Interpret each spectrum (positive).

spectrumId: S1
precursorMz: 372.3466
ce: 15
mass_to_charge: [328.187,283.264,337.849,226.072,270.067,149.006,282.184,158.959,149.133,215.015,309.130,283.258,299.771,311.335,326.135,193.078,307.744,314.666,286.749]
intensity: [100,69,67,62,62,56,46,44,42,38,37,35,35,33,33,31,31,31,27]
Best ion formula, uncertain: C22H46NO3+. This scan alone may not settle the call. Much of the strong signal is not assigned to this ion. Eluted at 503 s.

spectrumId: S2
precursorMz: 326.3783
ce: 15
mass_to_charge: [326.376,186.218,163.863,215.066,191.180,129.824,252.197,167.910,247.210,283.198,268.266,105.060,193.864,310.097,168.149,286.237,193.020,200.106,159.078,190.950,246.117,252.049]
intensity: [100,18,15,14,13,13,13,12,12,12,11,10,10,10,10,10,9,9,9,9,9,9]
Best ion formula, uncertain: C22H48N+. This scan alone may not settle the call. Much of the strong signal is not assigned to this ion. Eluted at 507 s.

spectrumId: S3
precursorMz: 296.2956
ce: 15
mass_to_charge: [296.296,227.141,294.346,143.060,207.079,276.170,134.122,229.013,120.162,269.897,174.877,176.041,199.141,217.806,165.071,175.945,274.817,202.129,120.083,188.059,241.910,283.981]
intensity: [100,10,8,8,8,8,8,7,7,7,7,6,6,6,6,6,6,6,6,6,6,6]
Best ion formula, uncertain: C19H38NO+. May be an in-source fragment. Eluted at 510 s.

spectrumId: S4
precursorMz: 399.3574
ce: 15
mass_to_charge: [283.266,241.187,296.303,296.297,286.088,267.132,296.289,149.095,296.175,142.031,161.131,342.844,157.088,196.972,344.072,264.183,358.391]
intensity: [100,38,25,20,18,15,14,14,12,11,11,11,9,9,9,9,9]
Ion formula C23H47N2O3+; adduct and structure open. This scan alone may not settle the call. Much of the strong signal is not assigned to this ion. Eluted at 512 s.

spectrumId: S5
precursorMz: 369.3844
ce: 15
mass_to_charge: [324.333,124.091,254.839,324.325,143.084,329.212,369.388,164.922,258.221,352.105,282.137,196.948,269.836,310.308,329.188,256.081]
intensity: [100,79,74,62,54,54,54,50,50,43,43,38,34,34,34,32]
Best ion formula, uncertain: C23H49N2O+. This scan alone may not settle the call. Much of the strong signal is not assigned to this ion. Eluted at 513 s.

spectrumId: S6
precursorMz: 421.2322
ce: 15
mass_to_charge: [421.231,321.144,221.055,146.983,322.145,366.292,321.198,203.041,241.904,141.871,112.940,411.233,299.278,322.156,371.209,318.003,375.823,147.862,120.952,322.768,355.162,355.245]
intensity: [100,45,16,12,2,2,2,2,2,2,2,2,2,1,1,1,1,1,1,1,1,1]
[M+Na]+ of C18H39O7P; best candidate, uncertain: Tri(butoxyethyl)phosphate, CCCCOCCOP(=O)(OCCOCCCC)OCCOCCCC. Class: Organic phosphoric acids and derivatives. Confidence 0.61. Eluted at 522 s.
Possible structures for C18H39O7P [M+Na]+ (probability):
- Tri(butoxyethyl)phosphate, CCCCOCCOP(=O)(OCCOCCCC)OCCOCCCC, p=74%
- none of these, p=26%
Peaks:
- m/z 146.983 C2H5NaO4P+
- m/z 221.055 C6H15NaO5P+
- m/z 321.144 C12H27NaO6P+
- m/z 421.231 C18H39NaO7P+ (precursor)

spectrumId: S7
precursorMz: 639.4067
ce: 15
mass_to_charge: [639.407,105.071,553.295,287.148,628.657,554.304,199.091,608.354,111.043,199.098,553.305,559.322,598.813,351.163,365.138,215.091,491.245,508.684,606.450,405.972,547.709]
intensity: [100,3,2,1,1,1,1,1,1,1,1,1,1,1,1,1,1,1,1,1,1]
Best ion formula, uncertain: C35H59O10+. This scan alone may not settle the call. Eluted at 543 s.

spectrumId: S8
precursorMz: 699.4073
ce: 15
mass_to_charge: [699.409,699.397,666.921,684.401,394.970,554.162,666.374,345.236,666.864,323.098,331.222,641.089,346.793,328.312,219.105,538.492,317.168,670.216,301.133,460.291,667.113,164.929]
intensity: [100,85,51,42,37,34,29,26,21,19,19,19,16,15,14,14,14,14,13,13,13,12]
Ion formula C35H64KO11+; adduct and structure open. This ion alone may not settle the call. Much of the strong signal is not assigned to this ion. Eluted at 545 s.

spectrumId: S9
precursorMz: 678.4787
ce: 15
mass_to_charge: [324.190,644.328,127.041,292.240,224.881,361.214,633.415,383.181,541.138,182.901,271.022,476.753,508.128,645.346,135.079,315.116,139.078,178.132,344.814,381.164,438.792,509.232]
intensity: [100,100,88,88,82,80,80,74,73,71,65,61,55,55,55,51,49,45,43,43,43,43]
Ion formula C35H68NO11+; adduct and structure open. This scan alone may not settle the call. Much of the strong signal is not assigned to this ion. Eluted at 545 s.

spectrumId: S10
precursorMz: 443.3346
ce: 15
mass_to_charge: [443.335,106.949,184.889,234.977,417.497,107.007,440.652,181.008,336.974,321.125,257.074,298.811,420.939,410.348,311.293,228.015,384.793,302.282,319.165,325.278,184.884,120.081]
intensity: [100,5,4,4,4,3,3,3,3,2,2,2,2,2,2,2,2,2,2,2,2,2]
Mass differences fit C5H8O4 to 311.293. Low-mass fragments fit 120.081 C8H10N+. Formula: undetermined. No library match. Eluted at 567 s.

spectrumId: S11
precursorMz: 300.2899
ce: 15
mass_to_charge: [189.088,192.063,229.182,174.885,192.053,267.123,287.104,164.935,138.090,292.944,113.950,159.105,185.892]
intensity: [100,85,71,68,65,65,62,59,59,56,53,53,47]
Best ion formula, uncertain: C18H38NO2+. Much of the strong signal is not assigned to this ion. The spectrum may be mixed. Eluted at 569 s.

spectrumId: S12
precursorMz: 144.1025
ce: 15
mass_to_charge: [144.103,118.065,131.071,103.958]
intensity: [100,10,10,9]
Best ion formula, uncertain: C7H14NO2+. Eluted at 572 s.

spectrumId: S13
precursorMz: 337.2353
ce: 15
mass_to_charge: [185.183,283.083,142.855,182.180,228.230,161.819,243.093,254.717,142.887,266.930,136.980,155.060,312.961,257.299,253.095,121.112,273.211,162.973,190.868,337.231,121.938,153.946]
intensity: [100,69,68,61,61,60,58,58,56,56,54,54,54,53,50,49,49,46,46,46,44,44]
Best ion formula, uncertain: C18H34NaO4+. This ion alone may not settle the call. Much of the strong signal is not assigned to this ion. Eluted at 579 s.

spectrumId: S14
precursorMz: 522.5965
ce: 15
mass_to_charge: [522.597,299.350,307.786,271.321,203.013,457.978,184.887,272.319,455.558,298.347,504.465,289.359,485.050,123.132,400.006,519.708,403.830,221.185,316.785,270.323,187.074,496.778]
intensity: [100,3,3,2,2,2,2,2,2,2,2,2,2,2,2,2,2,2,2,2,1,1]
Best ion formula, uncertain: C36H76N+. This scan alone may not settle the call. Eluted at 584 s.

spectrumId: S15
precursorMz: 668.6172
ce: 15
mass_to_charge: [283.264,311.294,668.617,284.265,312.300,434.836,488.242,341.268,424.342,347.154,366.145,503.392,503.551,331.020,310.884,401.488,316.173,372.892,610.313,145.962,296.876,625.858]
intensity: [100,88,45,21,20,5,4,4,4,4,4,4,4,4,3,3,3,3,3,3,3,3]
Best ion formula, uncertain: C41H82NO5+. Eluted at 588 s.
Peaks:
- m/z 283.264 C18H35O2+
- m/z 311.294 C20H39O2+
- m/z 341.268 C20H37O4+
- m/z 668.617 C41H82NO5+ (precursor)

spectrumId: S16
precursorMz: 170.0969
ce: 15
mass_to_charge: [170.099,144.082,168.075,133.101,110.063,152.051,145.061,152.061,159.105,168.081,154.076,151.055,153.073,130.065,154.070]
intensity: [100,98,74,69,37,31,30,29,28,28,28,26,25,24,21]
Best ion formula, uncertain: C12H12N+. Eluted at 597 s.

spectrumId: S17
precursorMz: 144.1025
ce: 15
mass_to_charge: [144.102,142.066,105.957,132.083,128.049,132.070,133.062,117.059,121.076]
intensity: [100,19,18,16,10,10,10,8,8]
Best ion formula, uncertain: C7H14NO2+. This scan alone may not settle the call. Eluted at 605 s.

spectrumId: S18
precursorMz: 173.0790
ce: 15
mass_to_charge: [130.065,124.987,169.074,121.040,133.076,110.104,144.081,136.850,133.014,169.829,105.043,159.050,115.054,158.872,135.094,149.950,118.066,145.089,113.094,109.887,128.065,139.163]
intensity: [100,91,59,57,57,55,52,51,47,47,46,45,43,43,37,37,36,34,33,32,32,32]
Formula: undetermined. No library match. Eluted at 607 s.

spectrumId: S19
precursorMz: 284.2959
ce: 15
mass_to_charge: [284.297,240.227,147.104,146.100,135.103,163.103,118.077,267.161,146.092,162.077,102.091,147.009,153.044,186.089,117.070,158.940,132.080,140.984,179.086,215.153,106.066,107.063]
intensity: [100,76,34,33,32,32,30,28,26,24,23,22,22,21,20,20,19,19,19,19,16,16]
Best ion formula, uncertain: C18H38NO+. This scan alone may not settle the call. Much of the strong signal is not assigned to this ion. Eluted at 614 s.

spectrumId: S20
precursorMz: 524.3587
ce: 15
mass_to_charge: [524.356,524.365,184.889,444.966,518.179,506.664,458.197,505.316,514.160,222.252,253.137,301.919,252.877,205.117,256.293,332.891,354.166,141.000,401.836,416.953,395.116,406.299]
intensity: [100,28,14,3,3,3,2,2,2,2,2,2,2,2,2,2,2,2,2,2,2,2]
Reads as multiply charged ion. This ion alone may not settle the call. Confidence 0.90. Eluted at 633 s.

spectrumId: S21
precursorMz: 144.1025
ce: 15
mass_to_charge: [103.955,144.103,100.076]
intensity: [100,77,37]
Best ion formula, uncertain: C7H14NO2+. This scan alone may not settle the call. The spectrum may be mixed. Eluted at 639 s.

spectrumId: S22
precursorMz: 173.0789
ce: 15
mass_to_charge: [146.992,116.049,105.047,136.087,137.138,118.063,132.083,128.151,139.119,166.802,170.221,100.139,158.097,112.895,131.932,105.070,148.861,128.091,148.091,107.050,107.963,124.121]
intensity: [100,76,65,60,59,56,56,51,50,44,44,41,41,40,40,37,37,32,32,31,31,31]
Formula: undetermined. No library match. Eluted at 652 s.

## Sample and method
Mass spectrometer: Waters SYNAPT G2-S
